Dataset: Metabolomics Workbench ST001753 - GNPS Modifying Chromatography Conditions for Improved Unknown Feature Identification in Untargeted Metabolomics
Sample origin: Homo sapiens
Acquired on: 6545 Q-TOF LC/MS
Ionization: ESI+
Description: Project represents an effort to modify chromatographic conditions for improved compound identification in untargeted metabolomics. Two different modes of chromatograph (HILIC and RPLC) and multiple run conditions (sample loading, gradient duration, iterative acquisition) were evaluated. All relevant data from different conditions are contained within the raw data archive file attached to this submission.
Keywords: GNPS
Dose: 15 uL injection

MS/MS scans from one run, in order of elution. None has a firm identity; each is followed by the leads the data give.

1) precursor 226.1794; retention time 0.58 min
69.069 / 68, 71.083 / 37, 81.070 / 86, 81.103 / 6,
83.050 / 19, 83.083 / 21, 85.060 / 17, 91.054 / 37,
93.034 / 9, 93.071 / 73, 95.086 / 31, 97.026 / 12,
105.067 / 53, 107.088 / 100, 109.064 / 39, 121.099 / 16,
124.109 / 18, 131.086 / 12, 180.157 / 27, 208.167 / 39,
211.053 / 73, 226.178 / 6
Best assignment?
Best ion formula, uncertain: C13H24NO2+.

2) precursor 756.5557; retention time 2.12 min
184.073 / 100 [C5H15NO4P+], 185.075 / 2, 756.554 / 68 [C42H79NO8P+ precursor]
What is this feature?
Ion C42H79NO8P+, likely [M+H]+ of C42H78NO8P; structure open. Class: Glycerophospholipids. Confidence 0.81.

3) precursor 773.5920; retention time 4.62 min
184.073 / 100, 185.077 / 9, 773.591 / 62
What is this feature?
Best ion formula, uncertain: C43H83NO8P+.

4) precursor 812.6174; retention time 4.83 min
184.073 / 100 [C5H15NO4P+], 185.077 / 6, 812.615 / 68 [C46H87NO8P+ precursor]
Best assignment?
Ion C46H87NO8P+, likely [M+H]+ of C46H86NO8P; structure open. Class: Glycerophospholipids. Confidence 0.72.

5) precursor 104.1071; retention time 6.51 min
45.034 / 59 [C2H5O+ (C3H9N lost)], 45.057 / 2, 58.066 / 49 [C3H8N+ (C2H6O lost)], 59.073 / 10,
60.081 / 100 [C3H10N+ (C2H4O lost)], 71.074 / 2, 77.014 / 4, 86.095 / 4,
104.106 / 19 [C5H14NO+ precursor]
Identity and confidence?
Likely Choline, C[N+](C)(C)CCO or a close isomer (C5H14NO, [M]+). Confidence 0.88.
Candidates for C5H14NO [M]+, with the chance of each: 0.48 Choline, C[N+](C)(C)CCO; 0.52 other

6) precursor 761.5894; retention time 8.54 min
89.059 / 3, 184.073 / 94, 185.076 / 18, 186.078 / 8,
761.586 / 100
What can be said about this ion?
Probably PC 34:1, C42H82NO8P, as [M+H]+. What was isolated is the M+1 isotope of that ion. Confidence 0.85.

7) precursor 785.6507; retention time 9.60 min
86.096 / 2, 184.073 / 100 [C5H15NO4P+], 785.652 / 30 [C45H90N2O6P+ precursor]
What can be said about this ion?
Probably SM 40:2;O2, C45H89N2O6P, as [M+H]+. Confidence 0.89.

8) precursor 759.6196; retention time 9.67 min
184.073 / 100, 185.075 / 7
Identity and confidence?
Probably SM 38:2;O2, C43H85N2O6P, as [M+H]+. What was isolated is the M+2 isotope of that ion. Confidence 0.70.

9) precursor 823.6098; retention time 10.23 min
86.097 / 4 [C5H12N+], 162.955 / 3, 184.071 / 1, 640.534 / 1,
641.544 / 1, 739.511 / 3 [C39H77KN2O6P+ (C6H12 lost)], 740.513 / 1, 764.536 / 23 [C42H80KNO6P+ (C3H9N lost)],
765.467 / 1, 765.543 / 4, 793.373 / 1, 823.609 / 100 [C45H89KN2O6P+ precursor]
Best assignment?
Tentatively the lipid SM 40:2;O2 (C45H89N2O6P, [M+K]+). This ion alone may not settle the call. Confidence 0.63.

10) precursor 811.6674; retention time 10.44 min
184.073 / 100 [C5H15NO4P+], 811.665 / 39 [C47H92N2O6P+ precursor]
What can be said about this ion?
Ion C47H92N2O6P+, likely [M+H]+ of C47H91N2O6P; structure open. Confidence 0.89.

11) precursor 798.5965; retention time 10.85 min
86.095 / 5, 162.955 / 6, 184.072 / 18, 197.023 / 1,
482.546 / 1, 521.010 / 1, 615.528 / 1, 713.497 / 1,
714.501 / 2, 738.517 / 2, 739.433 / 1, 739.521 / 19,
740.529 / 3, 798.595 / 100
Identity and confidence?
Precursor loses C3H9N to 739.521. Small ions: 86.095 C5H12N+. No formula scored well. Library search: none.

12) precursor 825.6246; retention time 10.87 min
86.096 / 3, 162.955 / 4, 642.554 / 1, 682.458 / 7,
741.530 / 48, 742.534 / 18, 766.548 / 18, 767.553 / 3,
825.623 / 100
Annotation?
Precursor loses C3H9N to 766.548. Small ions: 86.096 C5H12N+. No formula scored well. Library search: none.

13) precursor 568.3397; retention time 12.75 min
86.095 / 3, 104.107 / 98 [C5H14NO+], 105.110 / 9, 163.011 / 4,
184.072 / 68 [C5H15NO4P+], 185.078 / 2, 341.305 / 2, 506.358 / 9,
509.261 / 12, 510.357 / 4, 524.218 / 2, 524.369 / 100,
525.374 / 13, 550.328 / 12 [C30H49NO6P+ (H2O lost)], 568.339 / 80 [C30H51NO7P+ precursor]
Which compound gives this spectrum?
Ion formula C30H51NO7P+; adduct and structure open. Class: Glycerophospholipids. A better scan would help confirm this. Confidence 0.94.

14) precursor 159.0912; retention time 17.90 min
58.066 / 22, 72.080 / 14, 84.045 / 18, 88.076 / 48,
88.103 / 4, 93.056 / 11, 111.092 / 9, 115.055 / 90 [C9H7+ (CH4N2 lost)],
115.098 / 2, 117.059 / 49, 130.061 / 11, 132.080 / 73 [C9H10N+ (HCN lost)],
142.065 / 100 [C10H8N+ (NH3 lost)], 143.069 / 17, 144.064 / 15, 159.092 / 16 [C10H11N2+ precursor]
Annotation?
Ion C10H11N2+, likely [M+H]+ of C10H10N2; structure open. A better scan would help confirm this. Confidence 0.86.
Candidates for C10H10N2 [M+H]+, with the chance of each: 0.23 1,2,3,4-tetrahydropyrrolo[2,3-b]indole, c1ccc2c3c([nH]c2c1)NCC3; 0.06 4-(1H-pyridin-4-ylidene)-1H-pyridine, C1=CC(=C2C=CNC=C2)C=CN1; 0.04 3-(aziridin-2-yl)-1H-indole, c1ccc2c(C3CN3)c[nH]c2c1; 0.04 1,2,3,4-tetrahydropyrrolo[3,4-b]indole, c1ccc2c3c([nH]c2c1)CNC3; 0.03 2-(1H-indol-3-yl)ethanimine, N=CCc1c[nH]c2ccccc12; 0.60 other

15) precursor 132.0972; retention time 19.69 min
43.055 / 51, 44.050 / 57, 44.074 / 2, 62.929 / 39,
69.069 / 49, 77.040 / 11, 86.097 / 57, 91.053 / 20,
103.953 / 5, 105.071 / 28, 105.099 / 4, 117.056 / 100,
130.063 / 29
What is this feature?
No formula scored well. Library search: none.

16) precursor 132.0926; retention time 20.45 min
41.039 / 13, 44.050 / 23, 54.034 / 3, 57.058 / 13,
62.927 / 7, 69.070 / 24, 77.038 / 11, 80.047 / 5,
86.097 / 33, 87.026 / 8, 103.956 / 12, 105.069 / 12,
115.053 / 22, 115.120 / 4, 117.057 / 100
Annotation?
Small ions: 105.069 C8H9+, 77.038 C6H5+, 69.070 C5H9+. No formula scored well. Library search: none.

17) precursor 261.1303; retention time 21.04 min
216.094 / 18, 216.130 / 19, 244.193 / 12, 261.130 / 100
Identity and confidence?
Best ion formula, uncertain: C10H22NaO6+. This ion alone may not settle the call.

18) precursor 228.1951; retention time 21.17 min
41.039 / 58 [C3H5+], 55.018 / 48 [C3H3O+], 55.033 / 6, 60.082 / 52 [C3H10N+],
67.054 / 24 [C5H7+], 70.066 / 88 [C4H8N+], 79.053 / 36 [C6H7+], 81.068 / 33,
95.085 / 74 [C7H11+], 96.081 / 7 [C6H10N+], 105.067 / 29, 113.057 / 10,
124.076 / 54 [C7H10NO+], 142.086 / 100 [C7H12NO2+ (C6H14 lost)], 163.150 / 5, 170.079 / 16
What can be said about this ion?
Best ion formula, uncertain: C13H26NO2+. Confidence 0.85.

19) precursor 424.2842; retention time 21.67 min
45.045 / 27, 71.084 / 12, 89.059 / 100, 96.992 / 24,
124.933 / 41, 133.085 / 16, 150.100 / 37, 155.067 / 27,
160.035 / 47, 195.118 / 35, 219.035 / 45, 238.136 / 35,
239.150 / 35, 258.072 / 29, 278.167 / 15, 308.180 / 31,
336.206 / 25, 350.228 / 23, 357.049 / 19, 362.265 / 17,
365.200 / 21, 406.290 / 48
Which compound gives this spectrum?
Small ions: 89.059 C4H9O2+. No formula scored well. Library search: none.

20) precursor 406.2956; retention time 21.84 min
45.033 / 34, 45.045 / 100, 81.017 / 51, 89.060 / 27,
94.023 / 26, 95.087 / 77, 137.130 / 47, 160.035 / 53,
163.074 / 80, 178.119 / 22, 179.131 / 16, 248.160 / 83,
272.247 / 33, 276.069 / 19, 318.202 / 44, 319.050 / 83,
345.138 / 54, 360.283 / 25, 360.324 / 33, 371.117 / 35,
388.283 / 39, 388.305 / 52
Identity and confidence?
Precursor loses H2O to 388.283. Small ions: 89.060 C4H9O2+, 45.033 C2H5O+. No formula scored well. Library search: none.

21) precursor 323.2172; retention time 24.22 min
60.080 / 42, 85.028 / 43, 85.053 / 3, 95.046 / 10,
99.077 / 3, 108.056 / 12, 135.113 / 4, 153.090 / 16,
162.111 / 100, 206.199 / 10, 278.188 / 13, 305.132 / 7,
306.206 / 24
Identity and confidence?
The ion at 162.111 would be the monomer if this is a proton-bound dimer. Small ions: 85.028 C4H5O2+, 60.080 C3H10N+. No formula scored well. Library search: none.

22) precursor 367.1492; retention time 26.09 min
45.045 / 23, 130.065 / 21 [C9H8N+], 132.081 / 30 [C9H10N+], 141.088 / 19,
143.074 / 16 [C10H9N+•], 145.046 / 32, 188.069 / 47, 195.094 / 15,
218.065 / 21 [C8H12NO6+], 228.068 / 29, 229.096 / 100 [C13H13N2O2+], 247.104 / 38,
258.112 / 39 [C15H16NO3+], 270.105 / 14, 271.106 / 17 [C15H15N2O3+ (C2H8O4 lost)], 276.123 / 30 [C15H18NO4+ (C2H5NO3 lost)],
283.102 / 16, 286.103 / 21 [C13H18O7+•], 308.299 / 14, 314.104 / 17 [C17H16NO5+ (2 H2O + NH3 lost)],
331.131 / 34 [C17H19N2O5+ (2 H2O lost)], 332.117 / 31
Best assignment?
Ion C17H23N2O7+, likely [M+H]+ of C17H22N2O7; structure open. A better scan would help confirm this. Confidence 0.73.
Candidates for C17H22N2O7 [M+H]+, with the chance of each: 0.26 1-beta-D-Glucopyranosyl-L-tryptophan, NC(Cc1cn(C2OC(CO)C(O)C(O)C2O)c2ccccc12)C(=O)O; 0.74 other
